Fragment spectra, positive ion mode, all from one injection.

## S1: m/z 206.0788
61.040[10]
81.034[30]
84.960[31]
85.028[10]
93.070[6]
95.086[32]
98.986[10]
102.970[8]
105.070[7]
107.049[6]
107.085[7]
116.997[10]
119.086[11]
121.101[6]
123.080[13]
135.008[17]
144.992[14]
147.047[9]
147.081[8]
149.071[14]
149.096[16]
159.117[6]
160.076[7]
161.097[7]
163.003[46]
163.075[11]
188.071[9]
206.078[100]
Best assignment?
Composition C9H13NNaO3+; not identified further. Another ion of the same compound would help confirm this. Elutes at 135 s.

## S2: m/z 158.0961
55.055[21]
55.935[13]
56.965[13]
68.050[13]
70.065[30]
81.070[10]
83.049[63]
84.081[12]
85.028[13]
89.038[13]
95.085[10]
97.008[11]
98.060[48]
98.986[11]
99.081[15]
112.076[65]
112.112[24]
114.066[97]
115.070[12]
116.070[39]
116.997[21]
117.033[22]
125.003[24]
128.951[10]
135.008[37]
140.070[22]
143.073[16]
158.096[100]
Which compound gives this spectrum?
Tentative composition C11H12N+. The call may need more than this one scan. Some main peaks are unassigned, so the spectrum may be mixed. Elutes at 144 s.

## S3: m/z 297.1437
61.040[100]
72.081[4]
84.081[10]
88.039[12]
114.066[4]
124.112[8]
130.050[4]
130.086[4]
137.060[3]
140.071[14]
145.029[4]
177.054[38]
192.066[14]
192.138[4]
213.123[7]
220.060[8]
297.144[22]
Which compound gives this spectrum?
Formula candidates: C14H21N2O5+, score 0.62. If right, neutral C14H20N2O5, [M+H]+. Assuming C14H21N2O5+: fragment formulas: 220.060 C11H10NO4+, 213.123 C10H17N2O3+, 192.066 C10H10NO3+, 177.054 C10H9O3+, 140.071 C7H10NO2+, 130.050 C5H8NO3+, 124.112 C8H14N+, 88.039 C3H6NO2+, 84.081 C5H10N+. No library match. Elutes at 118 s.

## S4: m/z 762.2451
137.060[69] "C8H9O2+"
138.063[6]
141.018[5] "C6H5O4+"
178.050[69] "C9H8NO3+"
179.070[100] "C10H11O3+"
180.074[9]
196.060[26] "C9H10NO4+"
197.063[6]
197.081[32] "C10H13O4+"
214.108[3]
What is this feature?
Tentative composition C32H44NO20+. Elutes at 141 s.

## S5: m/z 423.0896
69.070[4]
81.070[4]
93.070[3]
95.086[6] "C7H11+"
105.070[6] "C8H9+"
107.086[4] "C8H11+"
119.085[24] "C9H11+"
133.101[35] "C10H13+"
134.105[6]
135.117[8] "C10H15+"
175.148[100]
176.152[24]
193.123[3]
193.158[8]
199.022[7] "C6H8NaO6+"
211.169[8]
247.058[16] "C11H12NaO5+"
247.094[3]
Annotation?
Tentatively Sinapic acid glucuronide, COc1cc(C=CC(=O)O)cc(OC)c1OC1OC(C(=O)O)C(O)C(O)C1O or a related isomer (C17H20O11, [M+Na]+). Likely class: Organooxygen compounds. Another ion of the same compound would help confirm this. Elutes at 126 s.

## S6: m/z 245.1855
61.040[9]
69.070[6] "C5H9+"
70.065[5] "C4H8N+"
72.081[9] "C4H10N+"
84.081[34] "C5H10N+"
84.960[4]
85.028[10] "C4H5O2+"
86.096[100] "C5H12N+"
87.100[4]
107.086[4] "C8H11+"
109.065[7] "C7H9O+"
118.086[6] "C5H12NO2+"
121.101[3]
130.050[6] "C5H8NO3+"
130.065[8] "C9H8N+"
130.086[5] "C6H12NO2+"
144.992[5]
149.096[4]
157.076[46]
158.060[15]
158.079[4]
163.003[17]
167.106[7] "C10H15O2+"
175.087[10]
182.154[14] "C11H20NO+"
199.086[12]
203.081[5]
245.186[9] "C12H25N2O3+ precursor"
Annotation?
Likely formula C12H24N2O3 ([M+H]+, ion C12H25N2O3+). Likely class: Carboxylic acids and derivatives. Elutes at 123 s.

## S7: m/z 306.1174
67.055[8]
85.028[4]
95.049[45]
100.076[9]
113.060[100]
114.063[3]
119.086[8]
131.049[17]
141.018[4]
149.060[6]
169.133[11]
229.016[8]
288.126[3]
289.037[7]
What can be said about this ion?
Formula candidates: C12H20NO8+, score 0.77. Assuming C12H20NO8+: fragments: 149.060 C9H9O2+, 131.049 C9H7O+, 119.086 C9H11+, 113.060 C6H9O2+, 95.049 C6H7O+, 85.028 C4H5O2+, 67.055 C5H7+. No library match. Elutes at 117 s.

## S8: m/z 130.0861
56.050[7] "C3H6N+"
56.965[4]
61.040[10]
77.013[8]
83.049[4]
84.044[86] "C4H6NO+"
84.081[100] "C5H10N+"
85.065[5] "C5H9O+"
87.004[4]
88.039[4]
88.076[4]
89.018[7]
98.024[25]
98.986[3]
116.997[5]
130.086[53] "C6H12NO2+ precursor"
Identity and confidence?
Likely formula C6H11NO2 ([M+H]+, ion C6H12NO2+). Elutes at 115 s.

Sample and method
Sample origin: Homo sapiens
Acquired on: Q Exactive
Study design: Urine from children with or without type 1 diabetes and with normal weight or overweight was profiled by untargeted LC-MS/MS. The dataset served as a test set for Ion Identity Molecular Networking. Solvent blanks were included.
Sample metadata: clinical group: type 1 diabetes, overweight; method: C18 RP-UHPLC, positive mode, Q Exactive; material: urine
Data set: IIN - Seed Urine Data
Keywords: Urine, Diabetes, Human
